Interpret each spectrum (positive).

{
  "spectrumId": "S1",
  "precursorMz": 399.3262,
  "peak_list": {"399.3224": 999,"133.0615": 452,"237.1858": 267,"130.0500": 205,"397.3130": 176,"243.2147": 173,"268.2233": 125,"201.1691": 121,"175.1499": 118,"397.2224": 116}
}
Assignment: Best ion formula, uncertain: C27H43O2+. tR 401 s.

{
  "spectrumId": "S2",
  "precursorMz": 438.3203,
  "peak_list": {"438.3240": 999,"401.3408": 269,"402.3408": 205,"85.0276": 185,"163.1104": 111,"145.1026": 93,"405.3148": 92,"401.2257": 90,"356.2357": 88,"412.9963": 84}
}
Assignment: Best ion formula, uncertain: C25H44NO5+. This scan alone may not settle the call. tR 401 s.

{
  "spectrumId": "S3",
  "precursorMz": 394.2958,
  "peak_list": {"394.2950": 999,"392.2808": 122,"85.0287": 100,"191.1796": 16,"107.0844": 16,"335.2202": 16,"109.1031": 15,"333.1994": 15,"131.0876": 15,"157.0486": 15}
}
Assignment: The ion is C23H40NO4+. tR 401 s.

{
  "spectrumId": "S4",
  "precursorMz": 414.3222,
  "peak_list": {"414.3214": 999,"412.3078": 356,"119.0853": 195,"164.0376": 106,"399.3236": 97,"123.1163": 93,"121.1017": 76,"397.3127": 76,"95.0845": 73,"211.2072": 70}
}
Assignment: Best ion formula, uncertain: C23H44NO5+. This spectrum alone may not be enough to confirm it. tR 401 s.

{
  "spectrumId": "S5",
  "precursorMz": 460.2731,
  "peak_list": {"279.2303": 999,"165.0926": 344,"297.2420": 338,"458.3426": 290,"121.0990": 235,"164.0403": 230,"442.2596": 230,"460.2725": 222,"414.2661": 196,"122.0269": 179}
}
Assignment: Best ion formula, uncertain: C23H42NO6S+. tR 401 s.
Peak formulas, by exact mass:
- 460.2725 C23H42NO6S+ (precursor)
- 442.2596 C23H40NO5S+ (loss of H2O)
- 414.2661 C22H40NO4S+ (loss of CH2O2)
- 297.2420 C18H33O3+
- 279.2303 C18H31O2+
- 122.0269 C3H8NO2S+

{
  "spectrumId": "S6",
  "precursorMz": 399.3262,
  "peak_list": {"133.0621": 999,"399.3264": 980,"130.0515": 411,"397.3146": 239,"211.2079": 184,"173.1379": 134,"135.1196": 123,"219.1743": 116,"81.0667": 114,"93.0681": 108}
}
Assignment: Best ion formula, uncertain: C27H43O2+. This scan alone may not settle the call. Some main peaks are unassigned, so the spectrum may be mixed. tR 402 s.

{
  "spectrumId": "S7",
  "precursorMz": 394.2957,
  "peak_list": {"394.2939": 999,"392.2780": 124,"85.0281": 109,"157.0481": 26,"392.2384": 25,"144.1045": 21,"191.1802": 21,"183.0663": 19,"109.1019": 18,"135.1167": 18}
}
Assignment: Best ion formula, uncertain: C23H40NO4+. tR 402 s.
Peak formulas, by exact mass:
- 394.2939 C23H40NO4+ (precursor)
- 191.1802 C14H23+
- 183.0663 C9H11O4+
- 157.0481 C7H9O4+
- 135.1167 C10H15+
- 109.1019 C8H13+
- 85.0281 C4H5O2+

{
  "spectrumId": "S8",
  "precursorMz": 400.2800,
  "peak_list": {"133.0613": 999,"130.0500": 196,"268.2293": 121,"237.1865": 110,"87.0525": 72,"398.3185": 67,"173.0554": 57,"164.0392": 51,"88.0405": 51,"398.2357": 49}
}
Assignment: [M+H]+ of C20H37N3O5; probably CCCCCCCCCCCCCC(=O)NCC(=O)NC(CC(N)=O)C(=O)O or a near isomer. tR 402 s.
Candidates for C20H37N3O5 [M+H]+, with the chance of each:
- CCCCCCCCCCCCCC(=O)NCC(=O)NC(CC(N)=O)C(=O)O 0.71
- not listed 0.29
Peak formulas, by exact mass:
- 268.2293 C16H30NO2+
- 237.1865 C15H25O2+
- 173.0554 C6H9N2O4+
- 133.0613 C4H9N2O3+
- 130.0500 C5H8NO3+
- 88.0405 C3H6NO2+

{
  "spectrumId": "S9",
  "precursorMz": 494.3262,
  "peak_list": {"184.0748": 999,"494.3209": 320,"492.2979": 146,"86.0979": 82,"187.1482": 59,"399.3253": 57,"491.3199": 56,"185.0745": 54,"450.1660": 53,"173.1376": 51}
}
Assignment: A weak lead: LPC 16:1, C24H48NO7P, [M+H]+. tR 403 s.
Peak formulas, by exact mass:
- 494.3209 C24H49NO7P+ (precursor)
- 187.1482 C14H19+
- 86.0979 C5H12N+

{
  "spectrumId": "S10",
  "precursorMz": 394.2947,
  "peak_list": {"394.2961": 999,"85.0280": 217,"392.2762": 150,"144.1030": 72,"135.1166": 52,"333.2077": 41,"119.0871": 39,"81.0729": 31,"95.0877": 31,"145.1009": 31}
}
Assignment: Best ion formula, uncertain: C23H40NO4+. tR 403 s.
Peak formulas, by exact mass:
- 394.2961 C23H40NO4+ (precursor)
- 145.1009 C11H13+
- 144.1030 C7H14NO2+
- 135.1166 C10H15+
- 119.0871 C9H11+
- 85.0280 C4H5O2+

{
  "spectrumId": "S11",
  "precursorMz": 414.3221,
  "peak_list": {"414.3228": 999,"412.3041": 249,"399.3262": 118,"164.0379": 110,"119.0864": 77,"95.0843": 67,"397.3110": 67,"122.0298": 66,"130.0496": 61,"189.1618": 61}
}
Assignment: Best ion formula, uncertain: C23H44NO5+. This spectrum alone may not be enough to confirm it. tR 404 s.

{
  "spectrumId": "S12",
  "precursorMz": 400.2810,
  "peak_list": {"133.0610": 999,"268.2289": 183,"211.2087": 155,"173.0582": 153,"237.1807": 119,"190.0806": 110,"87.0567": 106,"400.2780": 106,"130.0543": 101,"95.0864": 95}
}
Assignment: Tentatively CCCCCCCCCCCCCC(=O)NCC(=O)NC(CC(N)=O)C(=O)O or a related isomer (C20H37N3O5, [M+H]+). Likely class: Carboxylic acids and derivatives. tR 404 s.
Candidates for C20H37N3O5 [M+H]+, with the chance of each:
- CCCCCCCCCCCCCC(=O)NCC(=O)NC(CC(N)=O)C(=O)O 0.59
- not listed 0.41
Peak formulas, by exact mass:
- 400.2780 C20H38N3O5+ (precursor)
- 268.2289 C16H30NO2+
- 237.1807 C10H25N2O4+
- 190.0806 C6H12N3O4+
- 133.0610 C4H9N2O3+
- 95.0864 C7H11+
- 87.0567 C3H7N2O+

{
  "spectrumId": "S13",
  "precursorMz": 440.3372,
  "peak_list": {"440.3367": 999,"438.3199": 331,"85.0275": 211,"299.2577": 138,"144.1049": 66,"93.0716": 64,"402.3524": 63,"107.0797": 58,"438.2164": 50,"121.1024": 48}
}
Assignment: Best ion formula, uncertain: C25H46NO5+. tR 405 s.

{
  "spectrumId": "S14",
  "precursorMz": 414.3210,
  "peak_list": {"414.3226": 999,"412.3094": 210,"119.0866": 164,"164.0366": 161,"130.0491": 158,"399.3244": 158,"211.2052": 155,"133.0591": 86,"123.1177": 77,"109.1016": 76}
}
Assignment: Best ion formula, uncertain: C23H44NO5+. This spectrum alone may not be enough to confirm it. tR 406 s.

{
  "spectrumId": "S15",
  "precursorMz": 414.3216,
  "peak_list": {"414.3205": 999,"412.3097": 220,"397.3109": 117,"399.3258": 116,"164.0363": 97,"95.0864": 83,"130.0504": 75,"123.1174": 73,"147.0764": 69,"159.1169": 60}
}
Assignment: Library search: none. No confident formula. Low-mass fragments fit 123.1174 C9H15+, 95.0864 C7H11+. tR 407 s.

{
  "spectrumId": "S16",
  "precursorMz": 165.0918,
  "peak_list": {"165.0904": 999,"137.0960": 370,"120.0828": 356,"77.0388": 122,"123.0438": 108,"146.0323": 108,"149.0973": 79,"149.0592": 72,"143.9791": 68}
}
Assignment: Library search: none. No confident formula. Precursor loses CO to 137.0960, C3H6 to 123.0438. Low-mass fragments fit 77.0388 C6H5+. tR 408 s.

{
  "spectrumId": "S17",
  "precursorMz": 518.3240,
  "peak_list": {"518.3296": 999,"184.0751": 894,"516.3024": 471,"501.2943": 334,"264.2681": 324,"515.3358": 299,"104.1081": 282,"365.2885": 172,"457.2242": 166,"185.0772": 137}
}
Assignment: Best ion formula, uncertain: C26H49NO7P+. tR 408 s.
Peak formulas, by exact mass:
- 518.3296 C26H49NO7P+ (precursor)
- 501.2943 C26H46O7P+ (loss of NH3)
- 264.2681 C18H34N+
- 104.1081 C5H14NO+

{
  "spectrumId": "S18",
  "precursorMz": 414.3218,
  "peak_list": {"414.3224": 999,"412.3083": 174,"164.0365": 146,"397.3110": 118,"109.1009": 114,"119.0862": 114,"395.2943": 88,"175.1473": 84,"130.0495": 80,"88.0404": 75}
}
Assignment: Best ion formula, uncertain: C23H44NO5+. This spectrum alone may not be enough to confirm it. tR 409 s.

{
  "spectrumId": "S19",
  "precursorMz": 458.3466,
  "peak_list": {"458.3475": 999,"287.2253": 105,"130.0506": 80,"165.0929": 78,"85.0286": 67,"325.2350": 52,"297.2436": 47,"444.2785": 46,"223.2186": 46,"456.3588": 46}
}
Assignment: Best ion formula, uncertain: C25H48NO6+. This scan alone may not settle the call. tR 410 s.

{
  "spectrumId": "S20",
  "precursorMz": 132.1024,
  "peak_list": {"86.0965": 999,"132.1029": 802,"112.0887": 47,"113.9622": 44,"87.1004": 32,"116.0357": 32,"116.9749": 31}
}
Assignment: Tentatively Leucine, CC(C)CC(N)C(=O)O or a related isomer (C6H13NO2, [M+H]+). Likely class: Carboxylic acids and derivatives. This scan alone may not settle the call. tR 411 s.
Candidates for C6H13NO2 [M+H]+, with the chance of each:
- Leucine, CC(C)CC(N)C(=O)O 0.60
- Isoleucine, CCC(C)C(N)C(=O)O 0.05
- not listed 0.35
Peak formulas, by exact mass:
- 132.1029 C6H14NO2+ (precursor)
- 86.0965 C5H12N+ (loss of CH2O2)

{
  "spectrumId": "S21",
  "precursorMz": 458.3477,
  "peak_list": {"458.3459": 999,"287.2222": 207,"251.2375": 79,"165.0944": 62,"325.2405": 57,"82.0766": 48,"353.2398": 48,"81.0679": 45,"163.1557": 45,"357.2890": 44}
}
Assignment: Best ion formula, uncertain: C25H48NO6+. This scan alone may not settle the call. tR 411 s.

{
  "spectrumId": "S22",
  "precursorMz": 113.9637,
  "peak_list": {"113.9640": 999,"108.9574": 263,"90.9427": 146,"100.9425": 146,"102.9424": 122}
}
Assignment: Likely inorganic or metal-containing ion. This scan alone may not settle the call. tR 412 s.

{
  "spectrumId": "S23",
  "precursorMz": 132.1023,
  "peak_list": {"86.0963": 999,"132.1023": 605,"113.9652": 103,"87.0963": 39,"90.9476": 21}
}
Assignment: Tentatively Leucine, CC(C)CC(N)C(=O)O or a related isomer (C6H13NO2, [M+H]+). Likely class: Carboxylic acids and derivatives. tR 412 s.
Candidates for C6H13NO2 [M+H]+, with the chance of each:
- Leucine, CC(C)CC(N)C(=O)O 0.64
- Isoleucine, CCC(C)C(N)C(=O)O 0.06
- not listed 0.30
Peak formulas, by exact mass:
- 132.1023 C6H14NO2+ (precursor)
- 86.0963 C5H12N+ (loss of CH2O2)

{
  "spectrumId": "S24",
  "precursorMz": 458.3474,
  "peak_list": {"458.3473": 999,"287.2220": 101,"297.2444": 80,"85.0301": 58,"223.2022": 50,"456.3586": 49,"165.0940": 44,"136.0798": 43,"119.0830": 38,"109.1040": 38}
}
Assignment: Best ion formula, uncertain: C25H48NO6+. This scan alone may not settle the call. tR 412 s.

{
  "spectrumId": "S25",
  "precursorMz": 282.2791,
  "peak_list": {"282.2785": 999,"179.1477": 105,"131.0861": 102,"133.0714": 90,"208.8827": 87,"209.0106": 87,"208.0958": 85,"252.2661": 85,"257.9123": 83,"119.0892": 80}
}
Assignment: Best ion formula, uncertain: C18H36NO+. tR 413 s.

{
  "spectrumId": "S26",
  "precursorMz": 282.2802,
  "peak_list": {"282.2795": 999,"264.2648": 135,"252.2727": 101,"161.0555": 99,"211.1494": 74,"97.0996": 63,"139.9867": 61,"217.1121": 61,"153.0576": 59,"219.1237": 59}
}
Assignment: The ion is C18H36NO+. This scan alone may not settle the call. tR 417 s.

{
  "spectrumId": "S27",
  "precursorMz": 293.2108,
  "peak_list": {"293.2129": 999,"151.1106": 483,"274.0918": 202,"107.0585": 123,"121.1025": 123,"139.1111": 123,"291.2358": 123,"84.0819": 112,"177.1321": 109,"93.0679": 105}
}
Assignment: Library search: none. No confident formula. Low-mass fragments fit 121.1025 C9H13+, 84.0819 C5H10N+. Possible markers: 84.0819 (lysine or pipecolate immonium). tR 417 s.

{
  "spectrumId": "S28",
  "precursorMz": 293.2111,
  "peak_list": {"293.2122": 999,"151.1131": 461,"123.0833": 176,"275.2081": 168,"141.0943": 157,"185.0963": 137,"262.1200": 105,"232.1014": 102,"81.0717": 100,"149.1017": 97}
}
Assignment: Best ion formula, uncertain: C18H29O3+. tR 419 s.

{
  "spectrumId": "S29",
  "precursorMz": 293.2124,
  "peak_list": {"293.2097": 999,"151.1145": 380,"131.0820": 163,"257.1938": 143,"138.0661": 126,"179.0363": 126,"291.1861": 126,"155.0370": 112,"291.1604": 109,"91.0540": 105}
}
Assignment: Best ion formula, uncertain: C18H29O3+. This scan alone may not settle the call. tR 420 s.

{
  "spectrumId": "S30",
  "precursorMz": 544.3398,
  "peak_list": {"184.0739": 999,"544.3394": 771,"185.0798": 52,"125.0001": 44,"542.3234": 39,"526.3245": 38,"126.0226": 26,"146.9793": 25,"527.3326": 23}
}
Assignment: A weak lead: LPC 20:4, C28H50NO7P, [M+H]+. tR 422 s.
Peak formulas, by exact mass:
- 544.3394 C28H51NO7P+ (precursor)
- 125.0001 C2H6O4P+

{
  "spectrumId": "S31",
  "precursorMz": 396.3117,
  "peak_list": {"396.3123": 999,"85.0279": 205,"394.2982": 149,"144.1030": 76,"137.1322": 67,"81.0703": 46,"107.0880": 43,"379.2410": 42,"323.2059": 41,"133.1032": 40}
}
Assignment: Best ion formula, uncertain: C23H42NO4+. tR 422 s.

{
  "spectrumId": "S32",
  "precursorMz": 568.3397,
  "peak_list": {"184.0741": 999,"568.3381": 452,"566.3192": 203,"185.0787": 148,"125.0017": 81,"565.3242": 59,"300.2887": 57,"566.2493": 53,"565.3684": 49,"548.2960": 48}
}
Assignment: Best ion formula, uncertain: C30H51NO7P+. tR 422 s.
Peak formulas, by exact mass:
- 568.3381 C30H51NO7P+ (precursor)
- 300.2887 C18H38NO2+

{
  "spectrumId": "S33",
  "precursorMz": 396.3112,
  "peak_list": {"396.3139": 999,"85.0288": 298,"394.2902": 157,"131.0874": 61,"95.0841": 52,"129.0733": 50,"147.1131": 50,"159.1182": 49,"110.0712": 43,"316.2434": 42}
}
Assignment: Best ion formula, uncertain: C23H42NO4+. tR 423 s.

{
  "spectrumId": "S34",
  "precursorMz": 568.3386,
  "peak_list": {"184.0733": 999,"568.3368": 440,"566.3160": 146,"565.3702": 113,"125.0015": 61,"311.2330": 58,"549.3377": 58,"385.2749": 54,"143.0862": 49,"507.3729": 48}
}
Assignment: A weak lead: LPC 22:6, C30H50NO7P, [M+H]+. tR 423 s.
Peak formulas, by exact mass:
- 568.3368 C30H51NO7P+ (precursor)
- 311.2330 C15H36O4P+
- 184.0733 C5H15NO4P+
- 143.0862 C11H11+
- 125.0015 C2H6O4P+

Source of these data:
Source: Mus musculus
Acquired on: maXis
This injection: health: NASH, obesity, HCC,CD8KO, ABX; strain: C57Bl/6; antibiotics: ampicillin, vancomycin, neomycin, metronidazole; method: reverse phase C18, ESI positive, maXis Impact HD; genotype: Cd8a knockout; extract: ethanol-water (9:1); material: feces; time: 11 months; treatment: high-fat diet
Study: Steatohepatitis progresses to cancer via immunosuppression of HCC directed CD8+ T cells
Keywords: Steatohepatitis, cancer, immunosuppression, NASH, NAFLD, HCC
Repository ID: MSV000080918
